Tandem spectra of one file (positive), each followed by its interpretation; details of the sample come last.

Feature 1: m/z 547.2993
**Tall [>25%]** 195.0013 [C3H9NaO6P+]; 354.3012
**Medium [5-25%]** 81.0700 [C6H9+]; 97.1016 [C7H13+]; 111.1156 [C8H15+]; 125.1314 [C9H17+]; 140.0672; 164.9310; 176.9940; 194.9721; 195.0344; 209.1872 [C12H26NaO+]; 299.2894; 315.9753; 316.0813; 353.3021; 354.4115; 547.2954 [C25H49NaO9P+ precursor]
Result: Tentatively the lipid LPG 19:1 (C25H49O9P, [M+Na]+). It comes off at 7.4 min.

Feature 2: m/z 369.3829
**Tall [>25%]** 324.3272 [C21H42NO+]
**Medium [5-25%]** 80.9538; 97.1056; 103.9835; 109.1006 [C8H13+]; 122.0332; 166.1204; 175.1907; 184.1701 [C11H22NO+]; 186.9077; 192.0547; 257.0978; 267.2657 [C18H35O+]; 295.1563; 325.3342; 325.3840; 326.3386 [C21H44NO+]; 369.3792 [C23H49N2O+ precursor]
Result: Tentative composition C23H49N2O+. It comes off at 8.0 min.
Candidates for C23H48N2O [M+H]+, with the chance of each: Stearamidopropyl dimethylamine, CCCCCCCCCCCCCCCCCC(=O)NCCCN(C)C (0.30); N-[3-(dimethylamino)propyl]-16-methylheptadecanamide, CC(C)CCCCCCCCCCCCCCC(=O)NCCCN(C)C (0.07); N-[1-(dimethylamino)propan-2-yl]octadecanamide, CCCCCCCCCCCCCCCCCC(=O)NC(C)CN(C)C (0.03); other (0.60)

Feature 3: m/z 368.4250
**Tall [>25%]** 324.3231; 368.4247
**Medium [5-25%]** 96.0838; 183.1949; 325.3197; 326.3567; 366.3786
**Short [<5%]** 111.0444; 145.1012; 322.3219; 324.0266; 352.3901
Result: Tentative composition C25H54N+. It comes off at 9.2 min.

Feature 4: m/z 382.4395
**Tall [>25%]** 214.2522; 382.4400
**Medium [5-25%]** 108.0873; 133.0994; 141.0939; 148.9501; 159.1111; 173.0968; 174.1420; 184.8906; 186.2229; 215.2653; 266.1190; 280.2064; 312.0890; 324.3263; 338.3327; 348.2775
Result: Tentative composition C26H56N+. It comes off at 9.3 min.

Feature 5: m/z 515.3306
**Tall [>25%]** 291.0775 [C15H16O4P+]; 347.1412 [C19H24O4P+]; 403.2032 [C23H32O4P+]; 404.2111; 459.2650 [C27H40O4P+]
**Medium [5-25%]** 123.0433; 197.0350 [C9H10O3P+]; 197.0708; 253.0972 [C13H18O3P+]; 267.1812; 292.0824; 314.2428; 348.1472; 459.3139; 460.2690; 477.3344; 480.0789; 513.3748
Result: C31H48O4P+; most likely C31H47O4P as [M+H]+. No structure assigned. It comes off at 9.6 min.
Candidates for C31H47O4P [M+H]+, with the chance of each: CC(=O)CP(=O)(Oc1ccc(C(C)(C)C)cc1C(C)(C)C)Oc1ccc(C(C)(C)C)cc1C(C)(C)C (in silico) (0.06); CC(C)(C)c1cc2c(c(C(C)(C)C)c1)OP(=O)(O)Oc1c(cc(C(C)(C)C)cc1C(C)(C)C)CCC2 (0.06); other (0.88)

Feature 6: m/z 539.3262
**Tall [>25%]** 497.2792 [C28H43NaO4P+]; 498.2805
**Medium [5-25%]** 256.2587; 282.2786; 282.3156; 283.2633; 283.2745; 299.3070; 311.2965; 365.1709; 441.2157 [C24H35NaO4P+]; 442.2136; 499.2843; 539.3262 [C31H49NaO4P+ precursor]
**Short [<5%]** 184.8910; 220.1848; 441.3090; 537.3300
Result: C31H49NaO4P+; most likely C31H49O4P as [M+Na]+. No structure assigned. Class: Organic phosphoric acids and derivatives. Another ion of the same compound would help confirm this. It comes off at 10.4 min.

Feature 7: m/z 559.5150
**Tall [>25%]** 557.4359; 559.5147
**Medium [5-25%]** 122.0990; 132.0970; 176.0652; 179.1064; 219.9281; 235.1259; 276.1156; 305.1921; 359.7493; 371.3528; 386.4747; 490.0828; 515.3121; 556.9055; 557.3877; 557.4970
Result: Tentative composition C34H68N2NaO2+. Another ion of the same compound would help confirm this. It comes off at 10.6 min.

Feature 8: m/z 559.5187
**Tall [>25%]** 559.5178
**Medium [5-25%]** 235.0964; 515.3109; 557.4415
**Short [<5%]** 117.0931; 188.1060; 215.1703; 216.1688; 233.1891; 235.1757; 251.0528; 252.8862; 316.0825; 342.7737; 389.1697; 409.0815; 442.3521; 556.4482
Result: Tentative composition C34H68N2NaO2+. Another ion of the same compound would help confirm this. It comes off at 10.6 min.

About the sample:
Organism: Stenotrophomonas maltophilia
Acquired on: maXis
Preparation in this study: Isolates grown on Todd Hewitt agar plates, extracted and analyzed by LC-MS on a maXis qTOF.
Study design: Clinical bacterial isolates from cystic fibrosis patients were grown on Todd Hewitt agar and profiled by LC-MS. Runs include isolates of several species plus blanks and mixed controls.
Medium: Todd Hewitt agar
Material: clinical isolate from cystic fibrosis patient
Title: CF Strains Todd Hewitt Agar
Tags: Cystic fibrosis, bacterial isolates
Repository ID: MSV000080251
